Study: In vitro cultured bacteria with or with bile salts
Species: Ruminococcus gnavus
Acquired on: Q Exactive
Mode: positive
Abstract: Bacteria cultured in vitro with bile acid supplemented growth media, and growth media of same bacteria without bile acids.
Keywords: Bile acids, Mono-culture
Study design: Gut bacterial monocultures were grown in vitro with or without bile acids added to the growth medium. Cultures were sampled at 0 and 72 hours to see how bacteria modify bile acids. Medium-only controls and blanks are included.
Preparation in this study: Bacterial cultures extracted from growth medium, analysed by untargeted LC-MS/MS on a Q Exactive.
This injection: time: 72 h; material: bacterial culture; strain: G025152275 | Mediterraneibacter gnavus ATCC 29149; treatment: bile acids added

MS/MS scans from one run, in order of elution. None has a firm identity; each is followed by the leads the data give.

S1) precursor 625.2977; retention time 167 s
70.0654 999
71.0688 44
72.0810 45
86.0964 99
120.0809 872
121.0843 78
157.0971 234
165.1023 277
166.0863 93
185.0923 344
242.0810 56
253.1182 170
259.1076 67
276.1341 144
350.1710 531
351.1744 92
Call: Tentatively NC(=O)CCC(NC(=O)C(N)Cc1ccccc1)C(=O)N1CCCC1C(=O)NC(CO)C(=O)NC(Cc1ccccc1)C(=O)O or a related isomer (C31H40N6O8, [M+H]+). Likely class: Carboxylic acids and derivatives. Confidence 0.61.
Peak formulas, by exact mass: 350.1710 = C17H24N3O5+; 276.1341 = C14H18N3O3+; 259.1076 = C14H15N2O3+; 253.1182 = C12H17N2O4+; 242.0810 = C14H12NO3+; 185.0923 = C8H13N2O3+; 166.0863 = C9H12NO2+; 165.1023 = C9H13N2O+; 157.0971 = C7H13N2O2+; 120.0809 = C8H10N+; 86.0964 = C5H12N+; 72.0810 = C4H10N+; 70.0654 = C4H8N+
Chance of each structure for C31H40N6O8 [M+H]+: NC(=O)CCC(NC(=O)C(N)Cc1ccccc1)C(=O)N1CCCC1C(=O)NC(CO)C(=O)NC(Cc1ccccc1)C(=O)O (61%); other (39%)

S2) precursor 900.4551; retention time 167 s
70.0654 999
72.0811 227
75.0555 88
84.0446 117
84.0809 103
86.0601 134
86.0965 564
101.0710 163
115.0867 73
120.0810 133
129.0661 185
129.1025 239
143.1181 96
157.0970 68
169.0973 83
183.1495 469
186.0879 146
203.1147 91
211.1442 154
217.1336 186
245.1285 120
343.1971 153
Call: Small ions: 169.0973 C8H13N2O2+, 143.1181 C7H15N2O+, 129.1025 C6H13N2O+, 129.0661 C5H9N2O2+, 120.0810 C8H10N+, 115.0867 C5H11N2O+, 101.0710 C4H9N2O+, 86.0965 C5H12N+, 86.0601 C4H8NO+, 84.0809 C5H10N+, 84.0446 C4H6NO+, 75.0555 C2H7N2O+, 72.0811 C4H10N+, 70.0654 C4H8N+. Commonly read as 86.0965 (leucine or isoleucine immonium), 70.0654 (proline immonium), though other structures fit.

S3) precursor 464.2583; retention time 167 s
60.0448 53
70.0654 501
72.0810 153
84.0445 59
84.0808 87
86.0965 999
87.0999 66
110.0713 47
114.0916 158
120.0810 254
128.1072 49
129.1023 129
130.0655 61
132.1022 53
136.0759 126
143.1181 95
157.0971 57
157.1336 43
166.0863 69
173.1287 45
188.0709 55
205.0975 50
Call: Ion formula probably C23H35N4O6+. What was isolated is the M+1 isotope of that ion. Confidence 0.67.

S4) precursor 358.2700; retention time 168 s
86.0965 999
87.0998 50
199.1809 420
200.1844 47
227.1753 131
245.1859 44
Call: C18H36N3O4+; most likely C18H35N3O4 as [M+H]+. No structure assigned. Confidence 0.99.
Peak formulas, by exact mass: 245.1859 = C12H25N2O3+; 227.1753 = C12H23N2O2+; 199.1809 = C11H23N2O+; 86.0965 = C5H12N+
Chance of each structure for C18H35N3O4 [M+H]+: Leu-leu-leu, CC(C)CC(N)C(=O)NC(CC(C)C)C(=O)NC(CC(C)C)C(=O)O (15%); Ile-Ile-Ile, CCC(C)C(N)C(=O)NC(C(=O)NC(C(=O)O)C(C)CC)C(C)CC (4%); other (81%)

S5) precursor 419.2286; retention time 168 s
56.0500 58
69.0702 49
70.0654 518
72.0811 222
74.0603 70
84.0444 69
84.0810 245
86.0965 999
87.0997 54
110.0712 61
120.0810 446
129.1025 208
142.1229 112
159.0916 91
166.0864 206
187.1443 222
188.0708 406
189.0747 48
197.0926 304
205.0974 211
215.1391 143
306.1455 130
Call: Tentatively CCC(C)C(N)C(=O)NC(C(=O)NC(Cc1c[nH]c2ccccc12)C(=O)O)C(C)O or a related isomer (C21H30N4O5, [M+H]+). Confidence 0.52.
Peak formulas, by exact mass: 306.1455 = C15H20N3O4+; 215.1391 = C10H19N2O3+; 205.0974 = C11H13N2O2+; 197.0926 = C9H13N2O3+; 188.0708 = C11H10NO2+; 187.1443 = C9H19N2O2+; 166.0864 = C9H12NO2+; 159.0916 = C10H11N2+; 142.1229 = C8H16NO+; 129.1025 = C6H13N2O+; 120.0810 = C8H10N+; 110.0712 = C5H8N3+; 86.0965 = C5H12N+; 84.0810 = C5H10N+; 84.0444 = C4H6NO+; 74.0603 = C3H8NO+; 72.0811 = C4H10N+; 70.0654 = C4H8N+; 69.0702 = C5H9+; 56.0500 = C3H6N+
Chance of each structure for C21H30N4O5 [M+H]+: CCC(C)C(N)C(=O)NC(C(=O)NC(Cc1c[nH]c2ccccc12)C(=O)O)C(C)O (34%); CCC(C)C(NC(=O)C(N)C(C)O)C(=O)NC(Cc1c[nH]c2ccccc12)C(=O)O (3%); other (63%)

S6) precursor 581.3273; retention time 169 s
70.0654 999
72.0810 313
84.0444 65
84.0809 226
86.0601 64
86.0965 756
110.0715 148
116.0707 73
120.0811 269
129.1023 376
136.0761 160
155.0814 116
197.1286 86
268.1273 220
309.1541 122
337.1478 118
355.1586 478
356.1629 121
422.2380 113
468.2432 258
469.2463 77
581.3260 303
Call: C25H46N6NaO8+; most likely C25H46N6O8 as [M+Na]+. No structure assigned. Another ion of the same compound would help confirm this. Confidence 0.84.
Peak formulas, by exact mass: 581.3260 = C25H46N6NaO8+ precursor; 468.2432 = C19H35N5NaO7+; 422.2380 = C18H33N5NaO5+; 268.1273 = C10H19N3NaO4+; 197.1286 = C10H17N2O2+; 155.0814 = C7H11N2O2+; 136.0761 = C8H10NO+; 129.1023 = C6H13N2O+; 120.0811 = C8H10N+; 116.0707 = C5H10NO2+; 110.0715 = C5H8N3+; 86.0965 = C5H12N+; 86.0601 = C4H8NO+; 84.0809 = C5H10N+; 84.0444 = C4H6NO+; 72.0810 = C4H10N+; 70.0654 = C4H8N+

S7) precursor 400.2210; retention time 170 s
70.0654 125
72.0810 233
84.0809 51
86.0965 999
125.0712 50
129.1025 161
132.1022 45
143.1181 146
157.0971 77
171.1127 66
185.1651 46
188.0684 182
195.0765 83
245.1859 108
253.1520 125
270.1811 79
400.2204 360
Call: C20H31N3NaO4+; most likely C20H31N3O4 as [M+Na]+. No structure assigned. A better scan would help confirm this. Confidence 0.81.
Peak formulas, by exact mass: 400.2204 = C20H31N3NaO4+ precursor; 270.1811 = C13H24N3O3+; 253.1520 = C11H22N2NaO3+; 245.1859 = C12H25N2O3+; 195.0765 = C9H11N2O3+; 188.0684 = C9H11NNaO2+; 185.1651 = C10H21N2O+; 171.1127 = C8H15N2O2+; 157.0971 = C7H13N2O2+; 143.1181 = C7H15N2O+; 132.1022 = C6H14NO2+; 129.1025 = C6H13N2O+; 125.0712 = C6H9N2O+; 86.0965 = C5H12N+; 84.0809 = C5H10N+; 72.0810 = C4H10N+; 70.0654 = C4H8N+

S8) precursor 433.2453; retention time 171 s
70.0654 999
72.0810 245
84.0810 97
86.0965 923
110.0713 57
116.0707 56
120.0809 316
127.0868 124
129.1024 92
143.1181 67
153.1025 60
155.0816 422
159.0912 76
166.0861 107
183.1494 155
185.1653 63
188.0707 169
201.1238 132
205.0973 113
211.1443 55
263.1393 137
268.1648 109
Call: Ion formula probably C22H33N4O5+. Confidence 0.56.
Peak formulas, by exact mass: 268.1648 = C13H22N3O3+; 263.1393 = C14H19N2O3+; 211.1443 = C11H19N2O2+; 205.0973 = C11H13N2O2+; 201.1238 = C9H17N2O3+; 188.0707 = C11H10NO2+; 185.1653 = C10H21N2O+; 183.1494 = C10H19N2O+; 166.0861 = C9H12NO2+; 159.0912 = C10H11N2+; 155.0816 = C7H11N2O2+; 153.1025 = C8H13N2O+; 143.1181 = C7H15N2O+; 129.1024 = C6H13N2O+; 127.0868 = C6H11N2O+; 120.0809 = C8H10N+; 116.0707 = C5H10NO2+; 110.0713 = C5H8N3+; 86.0965 = C5H12N+; 84.0810 = C5H10N+; 72.0810 = C4H10N+; 70.0654 = C4H8N+

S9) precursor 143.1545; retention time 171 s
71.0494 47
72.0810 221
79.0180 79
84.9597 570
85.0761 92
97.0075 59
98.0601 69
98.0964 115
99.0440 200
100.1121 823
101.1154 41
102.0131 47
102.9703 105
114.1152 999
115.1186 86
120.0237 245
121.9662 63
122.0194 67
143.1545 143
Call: C8H19N2+; most likely C8H18N2 as [M+H]+. No structure assigned. Confidence 0.84.
Peak formulas, by exact mass: 143.1545 = C8H19N2+ precursor; 100.1121 = C6H14N+ (loss of C2H5N); 98.0964 = C6H12N+ (loss of C2H7N); 85.0761 = C4H9N2+ (loss of C4H10); 72.0810 = C4H10N+ (loss of C4H9N)

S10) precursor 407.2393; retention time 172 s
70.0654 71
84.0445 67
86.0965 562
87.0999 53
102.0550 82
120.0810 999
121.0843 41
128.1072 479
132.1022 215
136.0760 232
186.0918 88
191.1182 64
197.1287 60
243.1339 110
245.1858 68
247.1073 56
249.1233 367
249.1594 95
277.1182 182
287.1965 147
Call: Small ions: 136.0760 C8H10NO+, 132.1022 C6H14NO2+, 128.1072 C7H14NO+, 120.0810 C8H10N+, 102.0550 C4H8NO2+, 86.0965 C5H12N+, 84.0445 C4H6NO+, 70.0654 C4H8N+. Commonly read as 136.0760 (tyrosine immonium), 120.0810 (phenylalanine immonium), 86.0965 (leucine or isoleucine immonium), though other structures fit.

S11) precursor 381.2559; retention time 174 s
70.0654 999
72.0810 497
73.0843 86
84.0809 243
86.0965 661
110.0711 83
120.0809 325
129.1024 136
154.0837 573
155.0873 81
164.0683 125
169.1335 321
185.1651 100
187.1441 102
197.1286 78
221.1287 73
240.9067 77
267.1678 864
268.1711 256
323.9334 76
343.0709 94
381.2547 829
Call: Ion formula probably C18H35N3NaO4+. What was isolated is the M+1 isotope of that ion. Confidence 0.60.

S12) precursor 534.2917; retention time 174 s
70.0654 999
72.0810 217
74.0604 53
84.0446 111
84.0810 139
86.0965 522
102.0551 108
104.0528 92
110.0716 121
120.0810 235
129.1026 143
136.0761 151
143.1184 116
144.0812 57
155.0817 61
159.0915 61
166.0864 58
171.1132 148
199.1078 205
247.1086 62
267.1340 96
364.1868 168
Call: C26H40N5O7+; most likely C26H39N5O7 as [M+H]+. No structure assigned. A better scan would help confirm this. Confidence 0.91.
Peak formulas, by exact mass: 364.1868 = C18H26N3O5+; 267.1340 = C13H19N2O4+; 247.1086 = C13H15N2O3+; 199.1078 = C9H15N2O3+; 171.1132 = C8H15N2O2+; 166.0864 = C9H12NO2+; 159.0915 = C10H11N2+; 155.0817 = C7H11N2O2+; 144.0812 = C10H10N+; 143.1184 = C7H15N2O+; 136.0761 = C8H10NO+; 129.1026 = C6H13N2O+; 120.0810 = C8H10N+; 110.0716 = C5H8N3+; 102.0551 = C4H8NO2+; 86.0965 = C5H12N+; 84.0810 = C5H10N+; 84.0446 = C4H6NO+; 74.0604 = C3H8NO+; 72.0810 = C4H10N+; 70.0654 = C4H8N+

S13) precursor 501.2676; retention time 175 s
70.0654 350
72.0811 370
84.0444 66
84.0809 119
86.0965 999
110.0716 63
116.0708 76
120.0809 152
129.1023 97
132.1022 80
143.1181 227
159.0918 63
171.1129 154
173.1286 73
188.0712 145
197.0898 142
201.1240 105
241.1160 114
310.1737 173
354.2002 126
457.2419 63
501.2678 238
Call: C24H38N4NaO6+; most likely C24H38N4O6 as [M+Na]+. No structure assigned. Another ion of the same compound would help confirm this. Confidence 0.76.
Peak formulas, by exact mass: 501.2678 = C24H38N4NaO6+ precursor; 457.2419 = C22H34N4NaO5+ (loss of C2H4O); 354.2002 = C15H29N3NaO5+; 310.1737 = C13H25N3NaO4+; 241.1160 = C9H18N2NaO4+; 201.1240 = C9H17N2O3+; 197.0898 = C7H14N2NaO3+; 188.0712 = C11H10NO2+; 173.1286 = C8H17N2O2+; 171.1129 = C8H15N2O2+; 159.0918 = C10H11N2+; 143.1181 = C7H15N2O+; 132.1022 = C6H14NO2+; 129.1023 = C6H13N2O+; 120.0809 = C8H10N+; 116.0708 = C5H10NO2+; 110.0716 = C5H8N3+; 86.0965 = C5H12N+; 84.0809 = C5H10N+; 84.0444 = C4H6NO+; 72.0811 = C4H10N+; 70.0654 = C4H8N+

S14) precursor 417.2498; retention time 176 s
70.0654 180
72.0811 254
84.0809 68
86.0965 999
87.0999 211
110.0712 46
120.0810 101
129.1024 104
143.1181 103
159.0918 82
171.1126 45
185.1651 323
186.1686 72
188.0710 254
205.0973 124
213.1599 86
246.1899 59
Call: Tentatively CCC(C)C(N)C(=O)NC(C(=O)NC(Cc1c[nH]c2ccccc12)C(=O)O)C(C)C or a related isomer (C22H32N4O4, [M+H]+). Confidence 0.53.
Peak formulas, by exact mass: 213.1599 = C11H21N2O2+; 205.0973 = C11H13N2O2+; 188.0710 = C11H10NO2+; 185.1651 = C10H21N2O+; 171.1126 = C8H15N2O2+; 159.0918 = C10H11N2+; 143.1181 = C7H15N2O+; 129.1024 = C6H13N2O+; 120.0810 = C8H10N+; 110.0712 = C5H8N3+; 86.0965 = C5H12N+; 84.0809 = C5H10N+; 72.0811 = C4H10N+; 70.0654 = C4H8N+
Chance of each structure for C22H32N4O4 [M+H]+: CCC(C)C(N)C(=O)NC(C(=O)NC(Cc1c[nH]c2ccccc12)C(=O)O)C(C)C (15%); CCC(C)C(NC(=O)C(N)C(C)C)C(=O)NC(Cc1c[nH]c2ccccc12)C(=O)O (8%); CC(C)CC(N)C(=O)NC(C(=O)NC(Cc1c[nH]c2ccccc12)C(=O)O)C(C)C (8%); other (69%)

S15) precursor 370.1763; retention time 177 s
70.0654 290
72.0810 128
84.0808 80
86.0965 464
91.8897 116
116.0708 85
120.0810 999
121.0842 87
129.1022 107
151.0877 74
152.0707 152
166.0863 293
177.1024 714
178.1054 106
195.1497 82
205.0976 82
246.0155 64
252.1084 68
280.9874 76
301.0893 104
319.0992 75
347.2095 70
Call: Tentatively Gly-Phe-Phe, NCC(=O)NC(Cc1ccccc1)C(=O)NC(Cc1ccccc1)C(=O)O or a related isomer (C20H23N3O4, [M+H]+). Likely class: Carboxylic acids and derivatives. Confidence 0.63.
Peak formulas, by exact mass: 205.0976 = C11H13N2O2+; 195.1497 = C11H19N2O+; 177.1024 = C10H13N2O+; 166.0863 = C9H12NO2+; 152.0707 = C8H10NO2+; 151.0877 = C8H11N2O+; 129.1022 = C6H13N2O+; 120.0810 = C8H10N+; 116.0708 = C5H10NO2+; 86.0965 = C5H12N+; 84.0808 = C5H10N+; 72.0810 = C4H10N+; 70.0654 = C4H8N+
Chance of each structure for C20H23N3O4 [M+H]+: Gly-Phe-Phe, NCC(=O)NC(Cc1ccccc1)C(=O)NC(Cc1ccccc1)C(=O)O (63%); Phe-Gly-Phe, NC(Cc1ccccc1)C(=O)NCC(=O)NC(Cc1ccccc1)C(=O)O (5%); other (32%)

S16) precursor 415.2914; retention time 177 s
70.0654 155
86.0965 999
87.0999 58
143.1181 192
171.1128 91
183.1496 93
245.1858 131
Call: Tentatively CC(C)CC(NC(=O)C(CC(C)C)NC(=O)C(NC(=O)C(C)N)C(C)C)C(=O)O or a related isomer (C20H38N4O5, [M+H]+). Likely class: Polypeptides. Confidence 0.51.
Peak formulas, by exact mass: 245.1858 = C12H25N2O3+; 183.1496 = C10H19N2O+; 171.1128 = C8H15N2O2+; 143.1181 = C7H15N2O+; 86.0965 = C5H12N+; 70.0654 = C4H8N+

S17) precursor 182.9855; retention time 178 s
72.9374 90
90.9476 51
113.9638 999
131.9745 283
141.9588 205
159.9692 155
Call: Likely inorganic or metal-containing ion. Confidence 0.80.

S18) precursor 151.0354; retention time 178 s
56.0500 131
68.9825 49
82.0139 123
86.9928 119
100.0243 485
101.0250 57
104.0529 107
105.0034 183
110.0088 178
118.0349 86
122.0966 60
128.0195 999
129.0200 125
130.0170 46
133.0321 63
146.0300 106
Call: Probably not a sample metabolite as such: magnesium adduct ion, MgC5H7N2O2+. Confidence 0.79.

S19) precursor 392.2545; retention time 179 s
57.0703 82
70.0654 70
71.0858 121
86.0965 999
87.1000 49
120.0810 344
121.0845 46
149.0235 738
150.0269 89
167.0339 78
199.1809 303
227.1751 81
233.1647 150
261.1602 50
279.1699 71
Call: Tentatively Leu-Leu-Phe, CC(C)CC(N)C(=O)NC(CC(C)C)C(=O)NC(Cc1ccccc1)C(=O)O or a related isomer (C21H33N3O4, [M+H]+). Confidence 0.52.
Peak formulas, by exact mass: 279.1699 = C15H23N2O3+; 261.1602 = C15H21N2O2+; 233.1647 = C14H21N2O+; 227.1751 = C12H23N2O2+; 199.1809 = C11H23N2O+; 167.0339 = C8H7O4+; 149.0235 = C8H5O3+; 120.0810 = C8H10N+; 86.0965 = C5H12N+; 71.0858 = C5H11+; 70.0654 = C4H8N+; 57.0703 = C4H9+
Chance of each structure for C21H33N3O4 [M+H]+: Leu-Leu-Phe, CC(C)CC(N)C(=O)NC(CC(C)C)C(=O)NC(Cc1ccccc1)C(=O)O (23%); Leu-Ile-Phe, CCC(C)C(NC(=O)C(N)CC(C)C)C(=O)NC(Cc1ccccc1)C(=O)O (10%); Ile-Leu-Phe, CCC(C)C(N)C(=O)NC(CC(C)C)C(=O)NC(Cc1ccccc1)C(=O)O (6%); Ile-Ile-Phe, CCC(C)C(N)C(=O)NC(C(=O)NC(Cc1ccccc1)C(=O)O)C(C)CC (6%); other (55%)

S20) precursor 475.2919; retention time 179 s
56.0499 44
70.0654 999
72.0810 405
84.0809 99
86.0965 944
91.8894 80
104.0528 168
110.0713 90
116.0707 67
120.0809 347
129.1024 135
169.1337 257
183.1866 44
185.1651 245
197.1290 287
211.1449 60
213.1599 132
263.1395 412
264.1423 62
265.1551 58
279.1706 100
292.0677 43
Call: C25H39N4O5+; most likely C25H38N4O5 as [M+H]+. No structure assigned. Likely class: Polypeptides. A better scan would help confirm this. Confidence 0.86.
Peak formulas, by exact mass: 279.1706 = C15H23N2O3+; 265.1551 = C14H21N2O3+; 263.1395 = C14H19N2O3+; 213.1599 = C11H21N2O2+; 211.1449 = C11H19N2O2+; 197.1290 = C10H17N2O2+; 185.1651 = C10H21N2O+; 183.1866 = C11H23N2+; 169.1337 = C9H17N2O+; 129.1024 = C6H13N2O+; 120.0809 = C8H10N+; 116.0707 = C5H10NO2+; 110.0713 = C5H8N3+; 86.0965 = C5H12N+; 84.0809 = C5H10N+; 72.0810 = C4H10N+; 70.0654 = C4H8N+; 56.0499 = C3H6N+
Chance of each structure for C25H38N4O5 [M+H]+: CCC(C)C(NC(=O)C1CCCN1C(=O)C(Cc1ccccc1)NC(=O)C(N)C(C)C)C(=O)O (in silico) (11%); CC(C)CC(NC(=O)C1CCCN1C(=O)C(Cc1ccccc1)NC(=O)C(N)C(C)C)C(=O)O (in silico) (4%); other (85%)

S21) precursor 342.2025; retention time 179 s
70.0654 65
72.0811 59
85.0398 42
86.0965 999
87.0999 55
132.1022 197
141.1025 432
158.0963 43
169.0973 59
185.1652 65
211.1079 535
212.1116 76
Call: Ion formula probably C16H28N3O5+. Confidence 0.82.
Peak formulas, by exact mass: 211.1079 = C10H15N2O3+; 185.1652 = C10H21N2O+; 169.0973 = C8H13N2O2+; 158.0963 = C11H12N+; 141.1025 = C7H13N2O+; 132.1022 = C6H14NO2+; 86.0965 = C5H12N+; 85.0398 = C3H5N2O+; 72.0811 = C4H10N+; 70.0654 = C4H8N+

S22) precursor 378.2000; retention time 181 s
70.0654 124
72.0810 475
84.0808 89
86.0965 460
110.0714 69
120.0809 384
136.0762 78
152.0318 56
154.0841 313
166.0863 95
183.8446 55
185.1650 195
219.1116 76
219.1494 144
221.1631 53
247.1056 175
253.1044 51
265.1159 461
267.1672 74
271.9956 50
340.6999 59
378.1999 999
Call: C17H29N3NaO5+; most likely C17H29N3O5 as [M+Na]+. No structure assigned. Confidence 0.76.
Peak formulas, by exact mass: 378.1999 = C17H29N3NaO5+ precursor; 267.1672 = C12H24N2NaO3+; 265.1159 = C11H18N2NaO4+; 253.1044 = C11H18NaO5+; 247.1056 = C11H16N2NaO3+; 221.1631 = C11H22N2NaO+; 219.1494 = C13H19N2O+; 185.1650 = C10H21N2O+; 166.0863 = C9H12NO2+; 154.0841 = C6H13NNaO2+; 152.0318 = C5H7NNaO3+; 136.0762 = C8H10NO+; 120.0809 = C8H10N+; 110.0714 = C5H8N3+; 86.0965 = C5H12N+; 84.0808 = C5H10N+; 72.0810 = C4H10N+; 70.0654 = C4H8N+
